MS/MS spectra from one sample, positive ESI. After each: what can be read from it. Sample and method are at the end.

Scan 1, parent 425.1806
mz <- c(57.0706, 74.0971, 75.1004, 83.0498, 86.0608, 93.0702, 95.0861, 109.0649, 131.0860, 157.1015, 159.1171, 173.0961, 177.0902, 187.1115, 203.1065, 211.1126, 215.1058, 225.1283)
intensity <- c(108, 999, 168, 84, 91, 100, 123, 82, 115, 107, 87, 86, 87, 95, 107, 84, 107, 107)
Best ion formula, uncertain: C21H29O9+. Some main peaks are unassigned, so the spectrum may be mixed. Retention time: 300 s.

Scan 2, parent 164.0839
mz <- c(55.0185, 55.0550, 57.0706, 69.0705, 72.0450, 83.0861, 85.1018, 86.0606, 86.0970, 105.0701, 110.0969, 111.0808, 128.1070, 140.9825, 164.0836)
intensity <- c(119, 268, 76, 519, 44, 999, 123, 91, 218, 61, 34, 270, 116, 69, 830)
Losses from the precursor: HCl to 128.1070. Low-mass fragments fit 128.1070 C7H14NO+, 111.0808 C7H11O+, 105.0701 C8H9+, 86.0970 C5H12N+, 86.0606 C4H8NO+, 85.1018 C6H13+, 83.0861 C6H11+, 69.0705 C5H9+. Retention time: 279 s.

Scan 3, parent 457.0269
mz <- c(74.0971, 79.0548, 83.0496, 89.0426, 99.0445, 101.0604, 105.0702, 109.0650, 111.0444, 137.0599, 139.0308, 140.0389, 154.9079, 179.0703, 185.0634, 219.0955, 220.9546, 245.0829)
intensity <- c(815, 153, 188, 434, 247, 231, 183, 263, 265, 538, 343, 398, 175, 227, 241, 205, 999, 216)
Low-mass fragments fit 111.0444 C6H7O2+, 109.0650 C7H9O+, 105.0702 C8H9+, 101.0604 C5H9O2+, 99.0445 C5H7O2+, 83.0496 C5H7O+, 79.0548 C6H7+, 74.0971 C4H12N+. Retention time: 274 s.

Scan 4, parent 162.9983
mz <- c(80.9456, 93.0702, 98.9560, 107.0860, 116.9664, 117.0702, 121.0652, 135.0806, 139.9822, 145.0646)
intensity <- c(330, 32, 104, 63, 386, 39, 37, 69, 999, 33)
Likely inorganic or metal-containing ion. A better scan would help confirm this. (p = 0.78). Retention time: 291 s.

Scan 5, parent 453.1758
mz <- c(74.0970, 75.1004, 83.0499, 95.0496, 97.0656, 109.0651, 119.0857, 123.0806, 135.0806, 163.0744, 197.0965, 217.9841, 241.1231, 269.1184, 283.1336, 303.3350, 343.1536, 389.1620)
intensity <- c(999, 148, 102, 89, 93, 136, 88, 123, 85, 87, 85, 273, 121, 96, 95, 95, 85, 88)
Best ion formula, uncertain: C22H29O10+. Some main peaks are unassigned, so the spectrum may be mixed. Retention time: 269 s.

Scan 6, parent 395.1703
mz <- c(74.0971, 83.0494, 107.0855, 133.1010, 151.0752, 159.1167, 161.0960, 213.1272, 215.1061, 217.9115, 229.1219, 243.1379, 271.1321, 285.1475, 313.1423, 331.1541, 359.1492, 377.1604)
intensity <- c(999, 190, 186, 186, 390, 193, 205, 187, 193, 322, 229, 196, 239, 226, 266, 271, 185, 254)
assignment <- c(NA, "C5H7O+", "C8H11+", "C10H13+", "C9H11O2+", "C12H15+", "C11H13O+", "C15H17O+", NA, NA, NA, "C16H19O2+", NA, NA, NA, NA, "C20H23O6+ (2 H2O lost)", "C20H25O7+ (H2O lost)")
Likely formula C20H26O8 ([M+H]+, ion C20H27O8+). (p = 0.89). Retention time: 296 s.

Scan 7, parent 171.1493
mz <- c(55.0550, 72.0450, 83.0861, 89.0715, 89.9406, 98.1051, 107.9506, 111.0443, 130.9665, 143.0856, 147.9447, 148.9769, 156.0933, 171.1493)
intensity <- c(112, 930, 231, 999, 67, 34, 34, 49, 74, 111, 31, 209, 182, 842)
assignment <- c("C4H7+", "C3H6NO+ (C6H13N lost)", "C6H11+ (C3H8N2O lost)", "C3H9N2O+ (C6H10 lost)", NA, NA, NA, NA, NA, NA, NA, NA, NA, "precursor")
[M+H]+ of C9H18N2O; best candidate, uncertain: 3-Cyclohexyl-1,1-dimethylurea, CN(C)C(=O)NC1CCCCC1. (p = 0.54). Retention time: 287 s.
Structure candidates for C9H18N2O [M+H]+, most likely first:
3-Cyclohexyl-1,1-dimethylurea, CN(C)C(=O)NC1CCCCC1: 0.54
something else: 0.46

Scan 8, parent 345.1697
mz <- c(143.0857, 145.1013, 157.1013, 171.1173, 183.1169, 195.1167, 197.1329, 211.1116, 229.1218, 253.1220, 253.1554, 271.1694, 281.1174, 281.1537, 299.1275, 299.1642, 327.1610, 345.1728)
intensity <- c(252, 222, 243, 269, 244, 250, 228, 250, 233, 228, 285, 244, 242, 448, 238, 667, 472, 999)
assignment <- c("C11H11+", "C11H13+", "C12H13+", "C13H15+", "C14H15+", "C15H15+", "C15H17+", "C15H15O+", NA, NA, NA, "C18H23O2+ (C2H2O3 lost)", "C18H17O3+ (C2H8O2 lost)", "C19H21O2+ (CH2O2 + H2O lost)", NA, NA, "C20H23O4+ (H2O lost)", "precursor")
Ion formula C20H25O5+; adduct and structure open. (p = 1.00). Retention time: 304 s.

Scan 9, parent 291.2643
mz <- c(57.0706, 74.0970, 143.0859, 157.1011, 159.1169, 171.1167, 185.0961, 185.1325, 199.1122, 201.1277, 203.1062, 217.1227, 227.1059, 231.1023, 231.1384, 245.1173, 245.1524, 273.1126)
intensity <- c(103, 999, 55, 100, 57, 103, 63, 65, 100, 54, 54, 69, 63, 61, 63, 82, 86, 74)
Low-mass fragments fit 74.0970 C4H12N+. Retention time: 301 s.

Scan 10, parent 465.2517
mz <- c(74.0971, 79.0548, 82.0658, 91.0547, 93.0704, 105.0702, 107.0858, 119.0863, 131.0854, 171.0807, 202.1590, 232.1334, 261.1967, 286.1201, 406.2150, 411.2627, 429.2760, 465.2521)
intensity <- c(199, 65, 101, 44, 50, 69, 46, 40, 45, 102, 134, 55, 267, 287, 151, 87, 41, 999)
Losses from the precursor: HCl to 429.2760. Low-mass fragments fit 171.0807 C12H11O+, 119.0863 C9H11+, 107.0858 C8H11+, 105.0702 C8H9+, 93.0704 C7H9+, 91.0547 C7H7+, 82.0658 C5H8N+, 79.0548 C6H7+, 74.0971 C4H12N+. Retention time: 304 s.

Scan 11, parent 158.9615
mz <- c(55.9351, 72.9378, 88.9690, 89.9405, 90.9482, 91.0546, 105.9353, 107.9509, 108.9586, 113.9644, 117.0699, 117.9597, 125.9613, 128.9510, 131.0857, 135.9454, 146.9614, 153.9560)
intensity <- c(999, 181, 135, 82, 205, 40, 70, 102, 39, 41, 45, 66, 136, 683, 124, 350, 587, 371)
Likely inorganic or metal-containing ion. (p = 0.80). Retention time: 290 s.

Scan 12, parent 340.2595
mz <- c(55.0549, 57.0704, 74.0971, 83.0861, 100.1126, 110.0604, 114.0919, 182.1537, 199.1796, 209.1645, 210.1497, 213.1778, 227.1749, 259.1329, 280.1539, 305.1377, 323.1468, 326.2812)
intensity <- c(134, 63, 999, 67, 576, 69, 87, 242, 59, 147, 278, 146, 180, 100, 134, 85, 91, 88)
assignment <- c("C4H7+", "C4H9+", "C4H12N+", "C6H11+", "C6H14N+", "C6H8NO+", "C6H12NO+", "C11H20NO+", NA, NA, "C12H20NO2+", NA, NA, NA, NA, NA, NA, NA)
Best ion formula, uncertain: C18H34N3O3+. (p = 0.61). Retention time: 297 s.
Structure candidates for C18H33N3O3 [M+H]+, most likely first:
O=C1CCCCCNC(=O)CCCCCNC(=O)CCCCCN1: 0.12
O=C1CCCCCNC(=O)CCCCC(=O)NCCCCCCN1 (in silico): 0.09
something else: 0.79

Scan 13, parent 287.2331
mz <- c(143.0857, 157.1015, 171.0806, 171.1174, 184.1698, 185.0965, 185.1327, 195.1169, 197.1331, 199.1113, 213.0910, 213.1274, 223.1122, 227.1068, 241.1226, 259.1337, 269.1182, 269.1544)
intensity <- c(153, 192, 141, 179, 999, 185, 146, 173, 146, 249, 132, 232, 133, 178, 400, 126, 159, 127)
[M+H]+ of C15H30N2O3; a weak lead is carboxymethyl-dimethyl-[3-(octanoylamino)propyl]azanium, CCCCCCCC(=O)NCCC[N+](C)(C)CC(=O)[O-] or something close to it. Some main peaks are unassigned, so the spectrum may be mixed. Retention time: 279 s.

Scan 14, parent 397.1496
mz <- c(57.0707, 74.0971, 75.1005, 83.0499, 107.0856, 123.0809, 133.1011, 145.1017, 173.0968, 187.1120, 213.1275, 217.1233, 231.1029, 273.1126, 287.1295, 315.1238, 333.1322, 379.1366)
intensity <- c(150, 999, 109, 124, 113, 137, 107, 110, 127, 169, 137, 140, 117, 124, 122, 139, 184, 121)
assignment <- c("C4H9+", NA, NA, "C5H7O+", "C8H11+", "C8H11O+", "C10H13+", "C11H13+", "C12H13O+", "C13H15O+", "C15H17O+", "C14H17O2+", "C14H15O3+", "C16H17O4+", "C17H19O4+", "C18H19O5+ (CH6O4 lost)", NA, NA)
Likely formula C19H24O9 ([M+H]+, ion C19H25O9+). (p = 0.88). Retention time: 279 s.

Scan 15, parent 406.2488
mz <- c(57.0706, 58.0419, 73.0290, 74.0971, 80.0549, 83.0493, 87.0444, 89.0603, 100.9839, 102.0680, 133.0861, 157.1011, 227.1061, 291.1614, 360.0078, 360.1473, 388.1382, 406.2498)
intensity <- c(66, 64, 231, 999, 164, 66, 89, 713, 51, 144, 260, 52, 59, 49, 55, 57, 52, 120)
Low-mass fragments fit 133.0861 C6H13O3+, 89.0603 C4H9O2+, 87.0444 C4H7O2+, 83.0493 C5H7O+, 74.0971 C4H12N+, 73.0290 C3H5O2+. Retention time: 274 s.

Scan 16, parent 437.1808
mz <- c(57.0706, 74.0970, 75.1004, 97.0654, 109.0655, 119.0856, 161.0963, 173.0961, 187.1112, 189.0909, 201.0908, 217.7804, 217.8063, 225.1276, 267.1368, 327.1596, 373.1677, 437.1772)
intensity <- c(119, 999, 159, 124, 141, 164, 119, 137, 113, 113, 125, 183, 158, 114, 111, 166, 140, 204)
Best ion formula, uncertain: C22H29O9+. Retention time: 302 s.

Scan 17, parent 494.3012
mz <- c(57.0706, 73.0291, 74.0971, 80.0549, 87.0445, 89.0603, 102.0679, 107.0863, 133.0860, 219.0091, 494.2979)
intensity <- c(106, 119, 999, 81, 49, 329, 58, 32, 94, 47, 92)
Tentative formulas, best first: C29H40N3O4+ (score 0.58, explains 67%). Top candidate: [M+H]+ of C29H39N3O4. Assuming C29H40N3O4+: peaks explained: 87.0445 C4H7O2+, 74.0971 C4H12N+, 73.0291 C3H5O2+, 57.0706 C4H9+. Retention time: 297 s.

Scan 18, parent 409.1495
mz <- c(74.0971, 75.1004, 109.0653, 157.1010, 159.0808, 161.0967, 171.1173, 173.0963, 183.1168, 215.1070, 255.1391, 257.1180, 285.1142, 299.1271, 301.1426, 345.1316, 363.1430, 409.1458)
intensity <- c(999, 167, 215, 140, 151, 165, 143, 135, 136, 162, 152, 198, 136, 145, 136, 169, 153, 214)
assignment <- c(NA, NA, "C7H9O+", "C12H13+", "C11H11O+", "C11H13O+", "C13H15+", "C12H13O+", "C14H15+", "C14H15O2+", "C17H19O2+", "C16H17O3+", NA, NA, NA, NA, NA, NA)
Likely formula C20H24O9 ([M+H]+, ion C20H25O9+). (p = 0.92). Retention time: 282 s.
Structure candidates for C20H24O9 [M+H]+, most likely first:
Eurycomanone, C=C1C(O)C2(O)OCC34C(CC5C(C)=CC(=O)C(O)C5(C)C23)OC(=O)C(O)C14O: 0.20
CC1=CC(=O)C(O)C2(C)C1CC1OC(=O)C(O)C3(O)C(C)C4(O)C(=O)OCC13C42: 0.11
CC1C(=O)OC2C(O)C34C5CC(C(C)(C)C)C36CC(=O)OC6OC4(C(=O)O5)C12O: 0.07
CC1C(=O)OC2CC34C5OC(=O)C3(OC3OC(=O)C(O)C34C(C(C)(C)C)C5O)C21: 0.04
something else: 0.58

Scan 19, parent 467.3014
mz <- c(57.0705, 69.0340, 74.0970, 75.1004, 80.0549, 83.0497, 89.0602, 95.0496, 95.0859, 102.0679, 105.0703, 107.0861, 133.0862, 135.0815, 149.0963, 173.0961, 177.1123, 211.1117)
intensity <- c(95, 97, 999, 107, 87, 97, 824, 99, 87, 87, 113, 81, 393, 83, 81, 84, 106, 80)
Low-mass fragments fit 149.0963 C10H13O+, 133.0862 C6H13O3+, 107.0861 C8H11+, 105.0703 C8H9+, 95.0859 C7H11+, 95.0496 C6H7O+, 89.0602 C4H9O2+, 83.0497 C5H7O+, 74.0970 C4H12N+, 69.0340 C4H5O+, 57.0705 C4H9+. Retention time: 286 s.

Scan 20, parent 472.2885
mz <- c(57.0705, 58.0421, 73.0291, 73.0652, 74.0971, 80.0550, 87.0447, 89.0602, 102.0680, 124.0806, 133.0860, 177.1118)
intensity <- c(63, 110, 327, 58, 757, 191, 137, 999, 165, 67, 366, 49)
Low-mass fragments fit 133.0860 C6H13O3+, 89.0602 C4H9O2+, 87.0447 C4H7O2+, 74.0971 C4H12N+, 73.0652 C4H9O+, 73.0291 C3H5O2+, 57.0705 C4H9+. Tentative formulas, best first: C22H43NNaO8+ (score 0.14, explains 73%). Retention time: 290 s.

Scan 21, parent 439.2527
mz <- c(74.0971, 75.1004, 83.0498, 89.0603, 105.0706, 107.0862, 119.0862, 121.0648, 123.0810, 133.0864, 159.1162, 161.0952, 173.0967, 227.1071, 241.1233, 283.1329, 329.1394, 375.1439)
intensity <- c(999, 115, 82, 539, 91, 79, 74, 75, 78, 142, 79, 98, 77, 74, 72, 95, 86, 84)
Low-mass fragments fit 133.0864 C6H13O3+, 123.0810 C8H11O+, 121.0648 C8H9O+, 119.0862 C9H11+, 107.0862 C8H11+, 105.0706 C8H9+, 89.0603 C4H9O2+, 83.0498 C5H7O+, 74.0971 C4H12N+. Retention time: 280 s.

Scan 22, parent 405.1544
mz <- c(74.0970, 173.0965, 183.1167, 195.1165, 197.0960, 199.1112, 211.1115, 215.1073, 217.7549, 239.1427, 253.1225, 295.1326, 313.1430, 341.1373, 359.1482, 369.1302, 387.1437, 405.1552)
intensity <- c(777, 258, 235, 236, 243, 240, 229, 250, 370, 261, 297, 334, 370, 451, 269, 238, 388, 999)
Best ion formula, uncertain: C21H25O8+. Retention time: 270 s.

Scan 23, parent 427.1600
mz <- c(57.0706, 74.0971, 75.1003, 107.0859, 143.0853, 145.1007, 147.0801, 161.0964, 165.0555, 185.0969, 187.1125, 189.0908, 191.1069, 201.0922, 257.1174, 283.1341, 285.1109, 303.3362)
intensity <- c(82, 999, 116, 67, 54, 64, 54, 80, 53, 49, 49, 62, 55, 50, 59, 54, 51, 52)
Ion formula C20H27O10+; adduct and structure open. This ion alone may not settle the call. Some main peaks are unassigned, so the spectrum may be mixed. Retention time: 270 s.

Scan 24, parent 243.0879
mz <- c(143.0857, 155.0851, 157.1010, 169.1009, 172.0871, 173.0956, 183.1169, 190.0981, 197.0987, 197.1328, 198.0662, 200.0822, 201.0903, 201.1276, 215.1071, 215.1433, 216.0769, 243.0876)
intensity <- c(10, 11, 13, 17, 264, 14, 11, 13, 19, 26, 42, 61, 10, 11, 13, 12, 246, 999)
assignment <- c(NA, NA, NA, NA, "C10H10N3+ (C2HNO2 lost)", NA, NA, NA, NA, NA, "C11H8N3O+ (CH3NO lost)", "C11H10N3O+ (HNCO lost)", NA, NA, NA, NA, "C11H10N3O2+ (HCN lost)", "precursor")
[M+H]+ of C12H10N4O2; best candidate, uncertain: lumichrome, Cc1cc2nc3[nH]c(=O)[nH]c(=O)c3nc2cc1C. Class: Pteridines and derivatives. (p = 0.67). Retention time: 275 s.
Structure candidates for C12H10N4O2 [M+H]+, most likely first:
lumichrome, Cc1cc2nc3[nH]c(=O)[nH]c(=O)c3nc2cc1C: 0.67
8,9-dimethyl-1H-pyrimido[5,4-c]cinnoline-2,4-dione, Cc1cc2nnc3c(=O)[nH]c(=O)[nH]c3c2cc1C: 0.07
something else: 0.26

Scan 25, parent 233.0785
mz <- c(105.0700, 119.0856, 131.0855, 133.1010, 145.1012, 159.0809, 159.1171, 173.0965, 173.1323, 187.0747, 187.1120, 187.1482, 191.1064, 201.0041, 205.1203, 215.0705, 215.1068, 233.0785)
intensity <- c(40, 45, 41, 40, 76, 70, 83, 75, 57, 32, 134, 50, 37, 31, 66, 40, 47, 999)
Likely formula C11H14O4 ([M+Na]+, ion C11H14NaO4+). Retention time: 294 s.

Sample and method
Source given for the study: environmental samples
Mass spectrometer: Q Exactive HF
Study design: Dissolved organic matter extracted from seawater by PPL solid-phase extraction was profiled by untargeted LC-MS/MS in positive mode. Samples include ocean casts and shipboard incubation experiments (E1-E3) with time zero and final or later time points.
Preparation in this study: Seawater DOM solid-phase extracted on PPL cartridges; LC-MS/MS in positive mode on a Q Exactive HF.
Run details: material: seawater dissolved organic matter; setting: incubation experiment E2; method: LC-MS/MS positive mode, Q Exactive HF; extract: PPL solid-phase extraction
Data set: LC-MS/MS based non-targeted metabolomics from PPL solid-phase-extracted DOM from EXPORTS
Keywords: DOM, LC-MS/MS
